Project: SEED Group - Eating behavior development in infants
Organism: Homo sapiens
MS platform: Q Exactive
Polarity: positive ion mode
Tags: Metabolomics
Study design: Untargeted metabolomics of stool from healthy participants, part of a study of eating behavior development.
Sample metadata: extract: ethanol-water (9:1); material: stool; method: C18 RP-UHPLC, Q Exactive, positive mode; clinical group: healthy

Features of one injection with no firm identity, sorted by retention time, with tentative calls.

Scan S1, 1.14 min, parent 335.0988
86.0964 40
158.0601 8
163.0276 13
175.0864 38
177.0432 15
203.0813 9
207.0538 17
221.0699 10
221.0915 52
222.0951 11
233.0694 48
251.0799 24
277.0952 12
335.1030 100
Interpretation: Probably not a sample metabolite as such: calcium adduct ion, CaC10H21N3O7+.

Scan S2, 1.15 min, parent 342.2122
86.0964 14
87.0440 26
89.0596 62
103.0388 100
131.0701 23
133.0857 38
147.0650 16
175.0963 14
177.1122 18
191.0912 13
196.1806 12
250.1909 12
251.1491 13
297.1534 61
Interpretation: [M+NH4]+ of C14H28O8; a weak lead is CCOC(=O)COCCOCCOCCOCCOCCO or something close to it.
Candidates for C14H28O8 [M+NH4]+, with the chance of each: CCOC(=O)COCCOCCOCCOCCOCCO, p=0.42; not listed, p=0.58
Annotated peaks: 297.1534 C12H25O8+ (C2H7N lost); 251.1491 C11H23O6+ (C3H9NO2 lost); 177.1122 C8H17O4+; 175.0963 C8H15O4+; 147.0650 C6H11O4+; 131.0701 C6H11O3+; 103.0388 C4H7O3+; 89.0596 C4H9O2+; 87.0440 C4H7O2+

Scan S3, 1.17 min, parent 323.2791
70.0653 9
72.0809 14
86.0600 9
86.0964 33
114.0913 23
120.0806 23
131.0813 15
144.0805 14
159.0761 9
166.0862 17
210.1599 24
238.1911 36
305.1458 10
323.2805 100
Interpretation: Fragments with one fitting formula: 120.0806 C8H10N+, 114.0913 C6H12NO+, 86.0964 C5H12N+, 86.0600 C4H8NO+, 72.0809 C4H10N+, 70.0653 C4H8N+. Commonly read as 120.0806 (phenylalanine immonium), 86.0964 (leucine or isoleucine immonium), 70.0653 (proline immonium), though other structures fit.

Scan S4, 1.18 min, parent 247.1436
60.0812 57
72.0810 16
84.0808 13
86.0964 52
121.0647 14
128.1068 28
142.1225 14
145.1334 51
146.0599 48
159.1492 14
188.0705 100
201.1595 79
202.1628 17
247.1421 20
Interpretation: [M]+ of C14H19N2O2; a weak lead is Hypaphorine, C[N+](C)(C)C(Cc1c[nH]c2ccccc12)C(=O)O or something close to it.
Candidates for C14H19N2O2 [M]+, with the chance of each: Hypaphorine, C[N+](C)(C)C(Cc1c[nH]c2ccccc12)C(=O)O, p=0.26; not listed, p=0.74
Annotated peaks: 247.1421 C14H19N2O2+ (precursor); 188.0705 C11H10NO2+ (C3H9N lost); 146.0599 C9H8NO+; 142.1225 C8H16NO+; 128.1068 C7H14NO+; 121.0647 C8H9O+; 86.0964 C5H12N+; 84.0808 C5H10N+; 72.0810 C4H10N+; 60.0812 C3H10N+

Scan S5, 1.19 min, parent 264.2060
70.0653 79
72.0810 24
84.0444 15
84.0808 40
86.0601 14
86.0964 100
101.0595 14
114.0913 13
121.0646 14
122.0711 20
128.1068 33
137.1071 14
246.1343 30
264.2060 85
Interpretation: Fragments with one fitting formula: 137.1071 C8H13N2+, 128.1068 C7H14NO+, 122.0711 C6H8N3+, 121.0646 C8H9O+, 114.0913 C6H12NO+, 86.0964 C5H12N+, 86.0601 C4H8NO+, 84.0808 C5H10N+, 84.0444 C4H6NO+, 72.0810 C4H10N+, 70.0653 C4H8N+. Commonly read as 86.0964 (leucine or isoleucine immonium), 84.0808 (lysine or pipecolate immonium), 84.0444 (glutamate or glutamine fragment), though other structures fit. Tentative formulas, best first: C15H26N3O+, score 0.15.

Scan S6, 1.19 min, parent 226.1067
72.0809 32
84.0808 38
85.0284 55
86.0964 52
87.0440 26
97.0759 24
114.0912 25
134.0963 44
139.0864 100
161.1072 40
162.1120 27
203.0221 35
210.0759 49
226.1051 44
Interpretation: Ion formula probably C11H16NO4+. This scan alone may not settle the call.

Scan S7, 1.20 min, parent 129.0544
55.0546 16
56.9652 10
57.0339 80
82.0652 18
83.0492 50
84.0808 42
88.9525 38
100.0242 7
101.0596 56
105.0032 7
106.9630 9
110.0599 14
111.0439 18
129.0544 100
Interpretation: Neutral losses: H2O to 111.0439, CO to 101.0596, CH2O2 to 83.0492, C2H2O3 to 55.0546. Fragments with one fitting formula: 111.0439 C6H7O2+, 101.0596 C5H9O2+, 83.0492 C5H7O+, 57.0339 C3H5O+, 55.0546 C4H7+.

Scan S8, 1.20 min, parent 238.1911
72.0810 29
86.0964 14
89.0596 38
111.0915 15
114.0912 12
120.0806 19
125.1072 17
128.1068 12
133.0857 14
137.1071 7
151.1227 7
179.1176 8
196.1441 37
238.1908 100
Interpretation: Ion formula probably C13H24N3O+.
Candidates for C13H23N3O [M+H]+, with the chance of each: N-cyclohexyl-N'-(2-(4-morpholinyl)ethyl)carbodiimide, C(=NCCN1CCOCC1)=NC1CCCCC1, p=0.41; C=CCN1CCN(C(C)C)C(=O)C12CCNC2, p=0.06; CC(C)N1CC(C)(C)CN(C)C(=O)C1CC#N, p=0.03; not listed, p=0.50
Annotated peaks: 238.1908 C13H24N3O+ (precursor); 196.1441 C10H18N3O+ (C3H6 lost); 179.1176 C10H15N2O+ (C3H9N lost); 151.1227 C9H15N2+ (C4H9NO lost); 137.1071 C8H13N2+; 128.1068 C7H14NO+; 125.1072 C7H13N2+; 120.0806 C8H10N+; 114.0912 C6H12NO+; 111.0915 C6H11N2+; 86.0964 C5H12N+; 72.0810 C4H10N+

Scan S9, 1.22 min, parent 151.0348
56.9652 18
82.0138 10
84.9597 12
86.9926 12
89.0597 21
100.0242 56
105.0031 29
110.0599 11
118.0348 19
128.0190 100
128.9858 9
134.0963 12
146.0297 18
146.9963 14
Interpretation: Probably not a sample metabolite as such: magnesium adduct ion, MgC5H7N2O2+. This scan alone may not settle the call.

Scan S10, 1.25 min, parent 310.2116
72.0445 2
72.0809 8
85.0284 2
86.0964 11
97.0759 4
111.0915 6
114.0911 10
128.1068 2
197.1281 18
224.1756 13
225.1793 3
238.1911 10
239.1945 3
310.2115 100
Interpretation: Fragments with one fitting formula: 128.1068 C7H14NO+, 114.0911 C6H12NO+, 111.0915 C6H11N2+, 97.0759 C5H9N2+, 86.0964 C5H12N+, 85.0284 C4H5O2+, 72.0809 C4H10N+, 72.0445 C3H6NO+. Commonly read as 86.0964 (leucine or isoleucine immonium), though other structures fit. Tentative formulas, best first: C16H28N3O3+, score 0.24.

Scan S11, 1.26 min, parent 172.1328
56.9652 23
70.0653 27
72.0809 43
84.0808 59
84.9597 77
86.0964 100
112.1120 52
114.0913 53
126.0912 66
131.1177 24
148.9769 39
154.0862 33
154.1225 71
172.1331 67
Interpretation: C9H18NO2+; most likely C9H17NO2 as [M+H]+. No structure assigned.
Annotated peaks: 172.1331 C9H18NO2+ (precursor); 154.1225 C9H16NO+ (H2O lost); 126.0912 C7H12NO+ (C2H6O lost); 114.0913 C6H12NO+ (C3H6O lost); 112.1120 C7H14N+ (C2H4O2 lost); 86.0964 C5H12N+ (C4H6O2 lost); 84.0808 C5H10N+ (C4H8O2 lost); 72.0809 C4H10N+; 70.0653 C4H8N+

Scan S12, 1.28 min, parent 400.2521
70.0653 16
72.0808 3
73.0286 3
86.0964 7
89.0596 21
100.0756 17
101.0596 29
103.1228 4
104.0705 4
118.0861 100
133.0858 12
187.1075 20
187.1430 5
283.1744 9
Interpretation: Fragments with one fitting formula: 118.0861 C5H12NO2+, 101.0596 C5H9O2+, 100.0756 C5H10NO+, 89.0596 C4H9O2+, 86.0964 C5H12N+, 70.0653 C4H8N+. Commonly read as 89.0596 (polyethylene glycol unit), 70.0653 (proline immonium), though other structures fit.

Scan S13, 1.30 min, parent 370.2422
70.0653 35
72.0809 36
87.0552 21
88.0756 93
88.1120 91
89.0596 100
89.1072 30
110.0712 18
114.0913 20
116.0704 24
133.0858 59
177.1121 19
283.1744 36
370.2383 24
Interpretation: Ion formula probably C16H36NO8+.
Candidates for C16H35NO8 [M+H]+, with the chance of each: OCCNCCOCCOCCOCCOCCOCCOCCO, p=0.20; NCCOCCOCCOCCOCCOCCOCCOCCO, p=0.18; not listed, p=0.62
Annotated peaks: 283.1744 C12H27O7+ (C4H9NO lost); 177.1121 C8H17O4+; 116.0704 C5H10NO2+; 114.0913 C6H12NO+; 89.0596 C4H9O2+; 88.1120 C5H14N+; 88.0756 C4H10NO+; 72.0809 C4H10N+; 70.0653 C4H8N+

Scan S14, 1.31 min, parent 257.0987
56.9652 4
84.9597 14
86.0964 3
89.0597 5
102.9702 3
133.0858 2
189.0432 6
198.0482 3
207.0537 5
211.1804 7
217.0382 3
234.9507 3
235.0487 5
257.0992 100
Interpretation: Fragments with one fitting formula: 89.0597 C4H9O2+. Commonly read as 89.0597 (polyethylene glycol unit), though other structures fit.

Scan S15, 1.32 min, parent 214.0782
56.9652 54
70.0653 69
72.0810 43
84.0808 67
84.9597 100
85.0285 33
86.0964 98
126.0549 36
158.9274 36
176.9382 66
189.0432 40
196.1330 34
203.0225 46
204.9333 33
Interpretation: Fragments with one fitting formula: 85.0285 C4H5O2+.

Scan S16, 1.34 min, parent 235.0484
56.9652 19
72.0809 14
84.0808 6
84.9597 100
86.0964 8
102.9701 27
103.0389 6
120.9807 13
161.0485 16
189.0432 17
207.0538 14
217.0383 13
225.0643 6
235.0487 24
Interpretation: Probably not a sample metabolite as such: calcium adduct ion, CaC7H15O6+.

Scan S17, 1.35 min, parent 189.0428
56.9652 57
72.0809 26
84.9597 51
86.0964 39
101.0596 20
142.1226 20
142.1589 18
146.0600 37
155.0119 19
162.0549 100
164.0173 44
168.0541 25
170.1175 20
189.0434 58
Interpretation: Fragments with one fitting formula: 101.0596 C5H9O2+, 72.0809 C4H10N+.

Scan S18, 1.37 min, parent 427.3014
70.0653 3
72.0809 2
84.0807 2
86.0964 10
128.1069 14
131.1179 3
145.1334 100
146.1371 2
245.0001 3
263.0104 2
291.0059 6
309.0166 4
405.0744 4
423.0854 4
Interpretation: Fragments with one fitting formula: 145.1334 C7H17N2O+, 128.1069 C7H14NO+, 86.0964 C5H12N+.

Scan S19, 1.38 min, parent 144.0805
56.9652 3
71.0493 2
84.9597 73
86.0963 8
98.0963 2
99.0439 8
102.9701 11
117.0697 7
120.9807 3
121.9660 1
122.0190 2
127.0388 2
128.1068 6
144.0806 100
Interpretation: Ion formula probably C10H10N+.

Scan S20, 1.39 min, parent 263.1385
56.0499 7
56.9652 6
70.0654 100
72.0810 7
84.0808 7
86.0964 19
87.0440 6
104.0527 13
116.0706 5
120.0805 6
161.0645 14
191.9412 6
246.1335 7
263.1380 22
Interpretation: C14H19N2O3+; most likely C14H18N2O3 as [M+H]+. No structure assigned. Class: Carboxylic acids and derivatives.
Annotated peaks: 263.1380 C14H19N2O3+ (precursor); 120.0805 C8H10N+; 116.0706 C5H10NO2+; 87.0440 C4H7O2+; 86.0964 C5H12N+; 84.0808 C5H10N+; 72.0810 C4H10N+; 70.0654 C4H8N+; 56.0499 C3H6N+

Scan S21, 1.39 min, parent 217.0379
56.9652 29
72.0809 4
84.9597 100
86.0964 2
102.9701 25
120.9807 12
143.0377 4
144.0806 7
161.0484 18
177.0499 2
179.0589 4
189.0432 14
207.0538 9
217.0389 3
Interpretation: Probably not a sample metabolite as such: calcium adduct ion, CaC7H13O5+.

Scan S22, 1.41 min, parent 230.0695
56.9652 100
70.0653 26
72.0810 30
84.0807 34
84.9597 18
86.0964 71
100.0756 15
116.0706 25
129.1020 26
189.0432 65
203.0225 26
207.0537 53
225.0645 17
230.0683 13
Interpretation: Fragments with one fitting formula: 129.1020 C6H13N2O+, 116.0706 C5H10NO2+, 100.0756 C5H10NO+, 86.0964 C5H12N+, 84.0807 C5H10N+, 72.0810 C4H10N+, 70.0653 C4H8N+. Commonly read as 86.0964 (leucine or isoleucine immonium), 84.0807 (lysine or pipecolate immonium), 70.0653 (proline immonium), though other structures fit.

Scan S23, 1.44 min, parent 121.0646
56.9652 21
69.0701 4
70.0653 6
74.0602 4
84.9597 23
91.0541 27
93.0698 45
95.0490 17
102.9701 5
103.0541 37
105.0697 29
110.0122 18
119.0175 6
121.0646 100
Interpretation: Neutral losses: H2O to 103.0541, CO to 93.0698, CH2O to 91.0541. Fragments with one fitting formula: 105.0697 C8H9+, 103.0541 C8H7+, 95.0490 C6H7O+, 93.0698 C7H9+, 91.0541 C7H7+, 69.0701 C5H9+. Commonly read as 91.0541 (benzyl or tropylium), though other structures fit.

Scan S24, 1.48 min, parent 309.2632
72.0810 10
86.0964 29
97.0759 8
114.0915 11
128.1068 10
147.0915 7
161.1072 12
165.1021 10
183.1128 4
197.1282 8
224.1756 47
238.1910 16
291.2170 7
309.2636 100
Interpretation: Fragments with one fitting formula: 165.1021 C9H13N2O+, 128.1068 C7H14NO+, 114.0915 C6H12NO+, 97.0759 C5H9N2+, 86.0964 C5H12N+, 72.0810 C4H10N+. Commonly read as 86.0964 (leucine or isoleucine immonium), though other structures fit.

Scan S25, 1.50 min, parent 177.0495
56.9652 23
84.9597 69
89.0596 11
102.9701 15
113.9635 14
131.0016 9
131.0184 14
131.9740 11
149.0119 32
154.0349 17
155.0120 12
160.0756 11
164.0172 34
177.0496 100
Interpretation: Unassigned.

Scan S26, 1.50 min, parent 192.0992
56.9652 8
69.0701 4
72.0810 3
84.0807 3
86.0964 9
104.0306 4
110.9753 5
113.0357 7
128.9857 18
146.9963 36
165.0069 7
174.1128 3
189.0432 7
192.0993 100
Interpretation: Ion formula probably C9H15NNaO2+. Another ion of the same compound would help confirm this.

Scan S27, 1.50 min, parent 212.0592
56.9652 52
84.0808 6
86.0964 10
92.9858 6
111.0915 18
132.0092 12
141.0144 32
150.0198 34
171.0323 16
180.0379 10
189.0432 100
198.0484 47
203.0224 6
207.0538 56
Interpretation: Fragments with one fitting formula: 111.0915 C6H11N2+, 86.0964 C5H12N+, 84.0808 C5H10N+.

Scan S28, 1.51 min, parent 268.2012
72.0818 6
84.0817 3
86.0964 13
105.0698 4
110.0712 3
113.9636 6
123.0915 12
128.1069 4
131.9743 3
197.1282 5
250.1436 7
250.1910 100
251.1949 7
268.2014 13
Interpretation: Ion formula probably C14H26N3O2+.
Annotated peaks: 268.2014 C14H26N3O2+ (precursor); 250.1910 C14H24N3O+ (H2O lost); 197.1282 C10H17N2O2+ (C4H9N lost); 128.1069 C7H14NO+; 123.0915 C7H11N2+; 86.0964 C5H12N+

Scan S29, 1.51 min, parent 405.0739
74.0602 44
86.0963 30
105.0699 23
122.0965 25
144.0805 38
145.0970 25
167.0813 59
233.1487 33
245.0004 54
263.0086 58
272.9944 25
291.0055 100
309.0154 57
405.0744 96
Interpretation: Fragments with one fitting formula: 167.0813 C8H11N2O2+, 145.0970 C6H13N2O2+, 144.0805 C10H10N+, 122.0965 C8H12N+, 105.0699 C8H9+, 86.0963 C5H12N+, 74.0602 C3H8NO+. Commonly read as 86.0963 (leucine or isoleucine immonium), though other structures fit.
